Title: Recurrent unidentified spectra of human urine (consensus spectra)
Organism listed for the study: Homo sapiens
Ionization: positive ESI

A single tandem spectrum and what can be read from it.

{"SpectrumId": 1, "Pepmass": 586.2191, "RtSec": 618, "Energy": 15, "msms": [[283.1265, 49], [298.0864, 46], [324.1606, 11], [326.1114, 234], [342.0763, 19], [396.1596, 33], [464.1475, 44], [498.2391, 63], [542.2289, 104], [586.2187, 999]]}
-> Losses from the precursor: CO2 to 542.2289. Ranked ion formulas (unconfirmed): C32H32N3O8+ (100% of fragment height).
